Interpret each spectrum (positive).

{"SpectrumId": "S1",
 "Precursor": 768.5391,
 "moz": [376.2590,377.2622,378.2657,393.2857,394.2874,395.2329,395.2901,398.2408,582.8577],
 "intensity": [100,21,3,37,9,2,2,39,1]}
[2M+NH4]+ of C21H33N3O3; best candidate, uncertain: CC(C)(C)C(=O)Nc1cc(NC(=O)C(C)(C)C)cc(NC(=O)C(C)(C)C)c1. This ion alone may not settle the call. tR 10.5 min.
Peak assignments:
- 376.2590 = C21H34N3O3+
- 393.2857 = C21H37N4O3+

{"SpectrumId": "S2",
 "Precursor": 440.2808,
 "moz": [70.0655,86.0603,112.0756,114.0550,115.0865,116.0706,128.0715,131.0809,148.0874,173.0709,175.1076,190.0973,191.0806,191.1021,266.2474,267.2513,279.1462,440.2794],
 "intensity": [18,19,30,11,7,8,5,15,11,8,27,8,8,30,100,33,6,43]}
By mass alone: 131.0809 C5H11N2O2+, 116.0706 C5H10NO2+, 115.0865 C5H11N2O+, 114.0550 C5H8NO2+, 112.0756 C6H10NO+, 86.0603 C4H8NO+, 70.0655 C4H8N+. tR 10.5 min.

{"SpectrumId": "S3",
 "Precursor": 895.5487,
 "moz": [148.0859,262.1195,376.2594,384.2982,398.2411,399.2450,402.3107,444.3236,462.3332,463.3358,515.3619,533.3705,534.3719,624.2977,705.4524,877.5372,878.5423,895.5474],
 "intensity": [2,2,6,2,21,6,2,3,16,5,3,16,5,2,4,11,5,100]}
[M+H]+ of C43H74N8O12; a weak lead is Pseudoalteropeptide A, CCCCCCC=CCCCCCCCC(=O)NC(Cc1cnc[nH]1)C(O)CC(O)CC(=O)NC(C)C(=O)NC(CCCN(O)C(C)=O)C(=O)NC(CCCN(O)C(C)=O)C(=O)O or something close to it. tR 10.5 min.
Peak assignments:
- 148.0859 = C8H10N3+
- 262.1195 = C15H18O4+•
- 376.2594 = C21H34N3O3+
- 402.3107 = C24H40N3O2+
- 624.2977 = C27H42N7O10+
- 877.5372 = C43H73N8O11+ (H2O lost)
- 895.5474 = C43H75N8O12+ (precursor)
Chance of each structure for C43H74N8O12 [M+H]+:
- Pseudoalteropeptide A, CCCCCCC=CCCCCCCCC(=O)NC(Cc1cnc[nH]1)C(O)CC(O)CC(=O)NC(C)C(=O)NC(CCCN(O)C(C)=O)C(=O)NC(CCCN(O)C(C)=O)C(=O)O, p=62%
- not listed, p=38%

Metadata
Species: Pseudoalteromonas
Acquired on: impact II
Sample: material: bacterial culture from coral isolate; extract: dried (lyophilized) material
Repository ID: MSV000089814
